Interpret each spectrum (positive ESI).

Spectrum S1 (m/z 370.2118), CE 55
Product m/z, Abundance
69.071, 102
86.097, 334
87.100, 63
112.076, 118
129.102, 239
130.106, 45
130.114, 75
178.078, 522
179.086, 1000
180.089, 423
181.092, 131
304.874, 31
Best ion formula, uncertain: C21H28N3O3+. Observed at 495 s.
Peaks: 179.086 = C14H11+; 178.078 = C14H10+•; 129.102 = C6H13N2O+; 112.076 = C6H10NO+; 86.097 = C5H12N+; 69.071 = C5H9+

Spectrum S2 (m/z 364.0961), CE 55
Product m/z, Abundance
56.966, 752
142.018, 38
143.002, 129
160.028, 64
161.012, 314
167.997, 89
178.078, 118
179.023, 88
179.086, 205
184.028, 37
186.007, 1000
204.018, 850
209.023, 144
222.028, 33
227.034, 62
Reads as calcium adduct ion (CaC18H21O4Na+). Observed at 488 s.

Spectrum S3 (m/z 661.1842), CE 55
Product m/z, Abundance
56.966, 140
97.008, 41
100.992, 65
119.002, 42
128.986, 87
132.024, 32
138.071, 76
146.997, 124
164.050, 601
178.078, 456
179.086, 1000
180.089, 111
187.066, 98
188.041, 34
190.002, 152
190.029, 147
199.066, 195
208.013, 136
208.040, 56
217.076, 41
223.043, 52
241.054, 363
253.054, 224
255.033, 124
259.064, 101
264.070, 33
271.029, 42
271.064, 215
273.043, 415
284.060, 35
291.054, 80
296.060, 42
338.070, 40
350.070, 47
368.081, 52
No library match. No confident formula. Observed at 500 s.

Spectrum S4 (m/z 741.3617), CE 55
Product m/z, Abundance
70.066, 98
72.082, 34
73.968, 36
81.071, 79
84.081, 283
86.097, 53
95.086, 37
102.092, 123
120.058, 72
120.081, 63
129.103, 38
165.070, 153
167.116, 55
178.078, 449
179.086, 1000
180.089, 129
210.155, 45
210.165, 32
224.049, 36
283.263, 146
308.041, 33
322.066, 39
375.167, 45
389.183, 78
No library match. No confident formula. By mass alone: 120.081 C8H10N+, 102.092 C5H12NO+, 86.097 C5H12N+, 84.081 C5H10N+, 81.071 C6H9+, 70.066 C4H8N+. Observed at 509 s.

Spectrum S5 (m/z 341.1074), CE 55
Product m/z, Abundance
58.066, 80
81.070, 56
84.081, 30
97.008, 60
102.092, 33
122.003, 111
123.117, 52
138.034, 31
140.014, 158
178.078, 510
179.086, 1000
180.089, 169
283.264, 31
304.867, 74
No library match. No confident formula. By mass alone: 123.117 C9H15+, 81.070 C6H9+. Observed at 488 s.

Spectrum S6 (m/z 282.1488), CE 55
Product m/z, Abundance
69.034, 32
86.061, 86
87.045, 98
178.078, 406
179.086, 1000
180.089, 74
C18H20NO2+; most likely C18H16O2 as [M+NH4]+. No structure assigned. Observed at 495 s.
Chance of each structure: 21% 9H-fluoren-9-ylmethyl 2-methylprop-2-enoate, C=C(C)C(=O)OCC1c2ccccc2-c2ccccc21 as [M+NH4]+; 7% 9H-fluoren-1-ylmethyl 2-methylprop-2-enoate, C=C(C)C(=O)OCc1cccc2c1Cc1ccccc1-2 as [M+NH4]+; 6% C=C(C)C(=O)OC1Cc2ccccc2-c2ccccc21 as [M+NH4]+ (in silico); 5% 9H-fluoren-9-ylmethyl 4-aminobutanoate, NCCCC(=O)OCC1c2ccccc2-c2ccccc21 as [M+H]+; 4% (9-methylfluoren-9-yl) 2-methylprop-2-enoate, C=C(C)C(=O)OC1(C)c2ccccc2-c2ccccc21 as [M+NH4]+; 57% something else
Peaks: 179.086 = C14H11+; 178.078 = C14H10+•; 87.045 = C4H7O2+

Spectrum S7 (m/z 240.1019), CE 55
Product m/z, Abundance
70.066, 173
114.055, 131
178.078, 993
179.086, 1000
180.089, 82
C15H14NO2+; most likely C15H13NO2 as [M+H]+. No structure assigned. Observed at 496 s.
Chance of each structure for C15H13NO2 [M+H]+: 47% 9-Fluorenylmethyl carbamate, NC(=O)OCC1c2ccccc2-c2ccccc21; 53% something else
Peaks: 179.086 = C14H11+ (CH3NO2 lost); 178.078 = C14H10+•; 114.055 = C5H8NO2+; 70.066 = C4H8N+

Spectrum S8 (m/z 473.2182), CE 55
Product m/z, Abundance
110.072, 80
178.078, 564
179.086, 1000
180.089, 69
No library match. Candidate ion formulas, none certain: C19H33N6O6S+ (95% of fragment height). By mass alone: 110.072 C5H8N3+. Observed at 493 s.

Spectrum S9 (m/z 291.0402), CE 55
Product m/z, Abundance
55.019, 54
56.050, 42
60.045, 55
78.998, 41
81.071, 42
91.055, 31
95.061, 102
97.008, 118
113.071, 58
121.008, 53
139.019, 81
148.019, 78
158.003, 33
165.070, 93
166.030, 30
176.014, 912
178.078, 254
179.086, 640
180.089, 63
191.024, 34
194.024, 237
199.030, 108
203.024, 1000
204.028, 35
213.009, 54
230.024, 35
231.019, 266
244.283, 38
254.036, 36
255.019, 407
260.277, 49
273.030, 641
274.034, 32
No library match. No confident formula. Losses from the precursor: H2O to 273.030, 2 H2O to 255.019, C2H4O2 to 231.019. By mass alone: 113.071 C5H9N2O+, 95.061 C5H7N2+. Observed at 482 s.

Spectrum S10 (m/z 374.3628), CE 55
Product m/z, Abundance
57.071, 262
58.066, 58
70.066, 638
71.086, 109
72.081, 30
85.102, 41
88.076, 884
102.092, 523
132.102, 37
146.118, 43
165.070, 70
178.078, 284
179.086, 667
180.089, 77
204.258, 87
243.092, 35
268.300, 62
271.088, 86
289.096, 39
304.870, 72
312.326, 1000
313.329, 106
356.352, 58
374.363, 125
Ion formula C22H48NO3+; adduct and structure open. Observed at 504 s.
Peaks: 374.363 = C22H48NO3+ (precursor); 146.118 = C7H16NO2+; 102.092 = C5H12NO+; 88.076 = C4H10NO+; 85.102 = C6H13+; 71.086 = C5H11+; 70.066 = C4H8N+; 58.066 = C3H8N+; 57.071 = C4H9+

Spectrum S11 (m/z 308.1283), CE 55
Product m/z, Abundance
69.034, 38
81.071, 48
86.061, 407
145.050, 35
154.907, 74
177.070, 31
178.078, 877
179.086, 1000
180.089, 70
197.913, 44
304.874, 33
C19H18NO3+; most likely C19H17NO3 as [M+H]+. No structure assigned. Observed at 489 s.
Chance of each structure for C19H17NO3 [M+H]+: 12% 9H-fluoren-9-ylmethyl 2-oxopyrrolidine-1-carboxylate, O=C1CCCN1C(=O)OCC1c2ccccc2-c2ccccc21; 88% something else
Peaks: 179.086 = C14H11+; 178.078 = C14H10+•; 86.061 = C4H8NO+; 81.071 = C6H9+

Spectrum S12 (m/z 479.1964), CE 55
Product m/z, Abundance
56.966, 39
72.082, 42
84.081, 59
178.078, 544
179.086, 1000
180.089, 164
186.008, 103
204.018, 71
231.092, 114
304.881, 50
Best ion formula, uncertain: C30H27N2O4+. Observed at 496 s.
Peaks: 231.092 = C16H11N2+; 179.086 = C14H11+; 178.078 = C14H10+•; 84.081 = C5H10N+; 72.082 = C4H10N+

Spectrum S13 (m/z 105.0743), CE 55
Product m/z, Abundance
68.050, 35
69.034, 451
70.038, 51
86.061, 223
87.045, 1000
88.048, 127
Tentatively gamma-Aminobutyric acid, NCCCC(=O)O (C4H9NO2, [M+H]+). What was isolated is the M+1 isotope of that ion. Observed at 494 s.

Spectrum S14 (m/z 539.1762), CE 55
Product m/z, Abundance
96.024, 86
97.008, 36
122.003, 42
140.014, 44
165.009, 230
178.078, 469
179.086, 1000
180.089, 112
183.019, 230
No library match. No confident formula. Observed at 491 s.

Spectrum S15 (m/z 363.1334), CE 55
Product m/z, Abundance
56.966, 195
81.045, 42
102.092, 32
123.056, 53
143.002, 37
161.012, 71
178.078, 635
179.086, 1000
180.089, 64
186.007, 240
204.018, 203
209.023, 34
Best ion formula, uncertain: C21H19N2O4+. Observed at 501 s.
Chance of each structure for C21H18N2O4 [M+H]+: 49% Cn1cc(NC(=O)OCC2c3ccccc3-c3ccccc32)cc1C(=O)O; 51% something else
Peaks: 179.086 = C14H11+; 178.078 = C14H10+•; 123.056 = C6H7N2O+; 81.045 = C4H5N2+

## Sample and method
Source: Bacteroides fragilis
Acquired on: Thermo Q-Exactive HF
Study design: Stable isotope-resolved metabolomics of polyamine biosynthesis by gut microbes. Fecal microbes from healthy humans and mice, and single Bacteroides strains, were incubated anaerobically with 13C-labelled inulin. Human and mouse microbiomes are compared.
Time: 24 h
Material: microbial cells
Method: Fmoc-derivatization-LC-HRMS
Treatment: 13C-labelled inulin tracer
Strain: ATCC 25285
Data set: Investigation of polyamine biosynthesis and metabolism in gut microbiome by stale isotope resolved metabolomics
